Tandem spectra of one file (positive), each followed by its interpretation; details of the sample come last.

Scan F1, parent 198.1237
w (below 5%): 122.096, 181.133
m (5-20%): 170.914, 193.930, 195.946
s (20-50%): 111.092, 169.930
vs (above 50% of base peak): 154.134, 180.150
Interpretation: Ion C9H16N3O2+, likely [M+H]+ of C9H15N3O2; structure open. Some main peaks are unassigned, so the spectrum may be mixed. Observed at 48.5 min.

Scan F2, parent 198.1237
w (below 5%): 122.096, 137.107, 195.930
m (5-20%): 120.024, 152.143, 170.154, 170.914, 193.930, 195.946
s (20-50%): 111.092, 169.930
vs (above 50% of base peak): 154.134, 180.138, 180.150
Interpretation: Ion formula probably C9H16N3O2+. Some main peaks are unassigned, so the spectrum may be mixed. Observed at 49.3 min.

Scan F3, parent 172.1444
m (5-20%): 62.025, 69.031, 69.938, 73.932, 81.882, 85.076 [C4H9N2+ loss of C4H9NO], 87.092 [C4H11N2+ loss of C4H7NO], 90.098, 93.931, 97.890, 103.927, 120.024, 154.843, 166.828
s (20-50%): 113.107 [C6H13N2+ loss of C2H5NO]
vs (above 50% of base peak): 114.091 [C6H12NO+ loss of C2H6N2], 154.134 [C8H16N3+ loss of H2O], 155.118 [C8H15N2O+ loss of NH3]
Interpretation: Ion C8H18N3O+, likely [M+H]+ of C8H17N3O; structure open. Observed at 50.2 min.

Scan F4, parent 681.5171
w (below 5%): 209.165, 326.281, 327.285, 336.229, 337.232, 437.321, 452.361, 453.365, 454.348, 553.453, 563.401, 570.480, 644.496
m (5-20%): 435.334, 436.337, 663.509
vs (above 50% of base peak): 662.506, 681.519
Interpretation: Ion formula probably C36H67N6O6+. The selected precursor is its M+2 isotope peak. Observed at 50.6 min.

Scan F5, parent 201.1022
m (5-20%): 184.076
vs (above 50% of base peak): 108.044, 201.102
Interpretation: Ranked ion formulas (unconfirmed): C12H13N2O+ (score 0.96, explains 39%). If right, neutral C12H12N2O, [M+H]+. Under C12H13N2O+: main product ions: 184.076 C12H10NO+, 108.044 C6H6NO+. Observed at 50.6 min.

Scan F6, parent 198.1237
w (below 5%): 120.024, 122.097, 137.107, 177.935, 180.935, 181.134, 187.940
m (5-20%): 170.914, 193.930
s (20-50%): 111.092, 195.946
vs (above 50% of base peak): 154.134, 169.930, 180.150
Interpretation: Ion formula probably C9H16N3O2+. Some main peaks are unassigned, so the spectrum may be mixed. Observed at 50.6 min.

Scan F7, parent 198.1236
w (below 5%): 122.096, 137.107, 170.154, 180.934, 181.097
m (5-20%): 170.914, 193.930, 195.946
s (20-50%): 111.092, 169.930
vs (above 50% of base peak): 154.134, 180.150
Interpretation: Ion formula probably C9H16N3O2+. Some main peaks are unassigned, so the spectrum may be mixed. Observed at 51.4 min.

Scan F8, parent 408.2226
w (below 5%): 241.107
m (5-20%): 155.070 [C8H11O3+], 173.081 [C8H13O4+], 191.091 [C8H15O5+]
s (20-50%): 345.154 [C16H25O8+ loss of C2H9NO]
vs (above 50% of base peak): 259.118 [C12H19O6+], 277.128 [C12H21O7+], 363.165 [C16H27O9+ loss of C2H7N]
Interpretation: Ion C18H34NO9+, likely [M+NH4]+ of C18H30O9; structure open. Likely class: Carboxylic acids and derivatives. Observed at 52.6 min.
Chance of each structure for C18H30O9 [M+NH4]+: CCOC(=O)CC(C)OC(=O)CC(C)OC(=O)CC(C)OC(=O)CC(C)O (in silico) (18%); other (82%)

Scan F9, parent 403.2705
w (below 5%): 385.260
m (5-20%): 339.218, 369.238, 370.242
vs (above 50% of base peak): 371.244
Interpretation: Neutral losses: CH4O to 371.244. Ranked ion formulas (unconfirmed): C22H35N4O3+ (score 0.23, explains 60%). Observed at 53.1 min.

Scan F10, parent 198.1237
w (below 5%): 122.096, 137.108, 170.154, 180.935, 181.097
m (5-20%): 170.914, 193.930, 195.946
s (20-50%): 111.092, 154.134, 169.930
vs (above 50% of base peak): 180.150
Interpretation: Ion formula probably C9H16N3O2+. Some main peaks are unassigned, so the spectrum may be mixed. Observed at 54.0 min.

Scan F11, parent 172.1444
w (below 5%): 77.057
m (5-20%): 86.109, 86.913, 87.092 [C4H11N2+ loss of C4H7NO], 89.035, 89.101, 93.079, 105.867, 129.067, 136.005, 154.061, 165.977, 169.183
s (20-50%): 113.107 [C6H13N2+ loss of C2H5NO], 155.118 [C8H15N2O+ loss of NH3]
vs (above 50% of base peak): 114.091 [C6H12NO+ loss of C2H6N2], 154.134 [C8H16N3+ loss of H2O]
Interpretation: Ion C8H18N3O+, likely [M+H]+ of C8H17N3O; structure open. Observed at 56.4 min.

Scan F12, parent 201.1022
w (below 5%): 101.097, 120.024, 136.006, 168.065, 173.035, 174.055
m (5-20%): 184.076 [C12H10NO+ loss of NH3]
vs (above 50% of base peak): 108.044 [C6H6NO+ loss of C6H7N], 201.102 [precursor]
Interpretation: Ion formula probably C12H13N2O+. This spectrum alone may not be enough to confirm it. Observed at 57.6 min.
Chance of each structure for C12H12N2O [M+H]+: 4,4`-Oxydianiline, Nc1ccc(Oc2ccc(N)cc2)cc1 (27%); other (73%)

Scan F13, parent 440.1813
w (below 5%): 395.064
m (5-20%): 412.094, 413.077, 422.114
vs (above 50% of base peak): 395.124 [C21H19N2O6+ loss of C2H7N]
Interpretation: Ion C23H26N3O6+, likely [M+H]+ of C23H25N3O6; structure open. Observed at 58.2 min.
Chance of each structure for C23H25N3O6 [M+H]+: CCC(O)(C(=O)O)c1cc2n(c(=O)c1CO)Cc1cc3c(CN(C)C)c(O)ccc3nc1-2 (28%); other (72%)

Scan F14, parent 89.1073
w (below 5%): 68.063
m (5-20%): 55.937, 65.898, 70.065, 71.069, 82.020, 84.960
s (20-50%): 72.044
vs (above 50% of base peak): 72.081 [C4H10N+ loss of NH3]
Interpretation: [M+H]+ of C4H12N2; best candidate, uncertain: Putrescine, NCCCCN. Likely class: Organonitrogen compounds. Observed at 58.4 min.
Chance of each structure for C4H12N2 [M+H]+: Putrescine, NCCCCN (58%); other (42%)

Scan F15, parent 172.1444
m (5-20%): 52.894, 55.030, 56.017, 85.076 [C4H9N2+ loss of C4H9NO], 87.092 [C4H11N2+ loss of C4H7NO], 96.101, 107.066, 111.092 [C6H11N2+ loss of C2H7NO], 137.978, 147.909, 147.992, 165.097, 170.169
s (20-50%): 113.107 [C6H13N2+ loss of C2H5NO], 120.023
vs (above 50% of base peak): 114.091 [C6H12NO+ loss of C2H6N2], 154.134 [C8H16N3+ loss of H2O], 155.118 [C8H15N2O+ loss of NH3]
Interpretation: Ion formula probably C8H18N3O+. This spectrum alone may not be enough to confirm it. Observed at 58.9 min.

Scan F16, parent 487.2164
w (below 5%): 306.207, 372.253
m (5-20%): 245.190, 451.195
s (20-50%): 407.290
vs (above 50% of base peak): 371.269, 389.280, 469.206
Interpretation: Neutral losses: H2O to 469.206, 2 H2O to 451.195. Observed at 60.7 min.

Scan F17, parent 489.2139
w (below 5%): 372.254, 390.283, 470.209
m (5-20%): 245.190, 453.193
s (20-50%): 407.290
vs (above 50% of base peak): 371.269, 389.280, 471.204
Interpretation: Neutral losses: H2O to 471.204, 2 H2O to 453.193. Observed at 60.7 min.

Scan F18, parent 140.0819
m (5-20%): 71.984, 87.014, 91.058, 92.973, 98.096, 99.055 [C4H7N2O+ loss of C2H3N], 111.092, 122.097, 126.967
s (20-50%): 98.071 [C4H8N3+ loss of C2H2O], 98.961
vs (above 50% of base peak): 122.071 [C6H8N3+ loss of H2O]
Interpretation: Ion C6H10N3O+, likely [M+H]+ of C6H9N3O; structure open. Likely class: Organonitrogen compounds. This scan alone may not settle the call. Observed at 62.2 min.
Chance of each structure for C6H9N3O [M+H]+: N-(1-methylpyrazol-4-yl)acetamide, CC(=O)Nc1cnn(C)c1 (6%); N-(2-methyl-1H-imidazol-5-yl)acetamide, CC(=O)Nc1cnc(C)[nH]1 (5%); other (89%)

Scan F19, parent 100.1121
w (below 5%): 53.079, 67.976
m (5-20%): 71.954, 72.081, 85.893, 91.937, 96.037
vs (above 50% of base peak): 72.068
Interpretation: Ion C6H14N+, likely [M+H]+ of C6H13N; structure open. Some main peaks are unassigned, so the spectrum may be mixed. Observed at 62.7 min.

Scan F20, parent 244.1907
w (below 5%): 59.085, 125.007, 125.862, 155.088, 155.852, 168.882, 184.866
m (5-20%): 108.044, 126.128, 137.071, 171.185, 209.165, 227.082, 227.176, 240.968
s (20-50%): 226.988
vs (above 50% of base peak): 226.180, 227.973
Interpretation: Composition C13H26NO3+; not identified further. Some main peaks are unassigned, so the spectrum may be mixed. Observed at 63.2 min.

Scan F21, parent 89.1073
w (below 5%): 60.072, 64.031
m (5-20%): 58.890, 59.987, 64.039, 68.955, 70.098, 71.068, 72.044
vs (above 50% of base peak): 72.081 [C4H10N+ loss of NH3]
Interpretation: [M+H]+ of C4H12N2; best candidate, uncertain: Putrescine, NCCCCN. This spectrum alone may not be enough to confirm it. Observed at 67.2 min.
Chance of each structure for C4H12N2 [M+H]+: Putrescine, NCCCCN (64%); other (36%)

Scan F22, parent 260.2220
m (5-20%): 242.211 [C14H28NO2+ loss of H2O]
s (20-50%): 88.076 [C4H10NO+]
vs (above 50% of base peak): 106.086 [C4H12NO2+], 199.169 [C12H23O2+ loss of C2H7NO]
Interpretation: [M+H]+ of C14H29NO3; a weak lead is N,N-bis(2-hydroxyethyl)decanamide, CCCCCCCCCC(=O)N(CCO)CCO or something close to it. Likely class: Fatty Acyls. Observed at 69.8 min.
Chance of each structure for C14H29NO3 [M+H]+: N,N-bis(2-hydroxyethyl)decanamide, CCCCCCCCCC(=O)N(CCO)CCO (45%); other (55%)

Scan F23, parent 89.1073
m (5-20%): 53.970, 56.900, 70.065, 71.069, 72.044, 83.068
vs (above 50% of base peak): 72.081 [C4H10N+ loss of NH3]
Interpretation: Ion formula probably C4H13N2+. This spectrum alone may not be enough to confirm it. Observed at 69.8 min.

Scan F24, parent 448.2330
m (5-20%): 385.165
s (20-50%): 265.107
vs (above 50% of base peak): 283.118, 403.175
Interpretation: Neutral losses: C2H7N to 403.175. Ranked ion formulas (unconfirmed): C24H34NO7+ (score 0.59, explains 95%). Under C24H34NO7+: fragments: 403.175 C22H27O7+, 385.165 C22H25O6+, 283.118 C14H19O6+, 265.107 C14H17O5+. Observed at 72.6 min.

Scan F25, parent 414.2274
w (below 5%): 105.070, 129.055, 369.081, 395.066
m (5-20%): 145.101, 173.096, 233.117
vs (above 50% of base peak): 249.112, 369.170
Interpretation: Neutral losses: C2H7N to 369.170. Ranked ion formulas (unconfirmed): C24H32NO5+ (score 0.64, explains 83%). Under C24H32NO5+: assigned ions: 369.170 C22H25O5+, 249.112 C14H17O4+, 233.117 C14H17O3+, 173.096 C12H13O+, 145.101 C11H13+, 105.070 C8H9+. Observed at 73.1 min.

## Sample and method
Source given for the study: environmental samples
MS platform: LTQ Orbitrap Velos Pro
Time: day 21
Microcosm type: biotic
Material: stream water
Setting: Alex Branch stream
Treatment: DBNPA biocide
Health: hydraulic fracturing impacted
Project: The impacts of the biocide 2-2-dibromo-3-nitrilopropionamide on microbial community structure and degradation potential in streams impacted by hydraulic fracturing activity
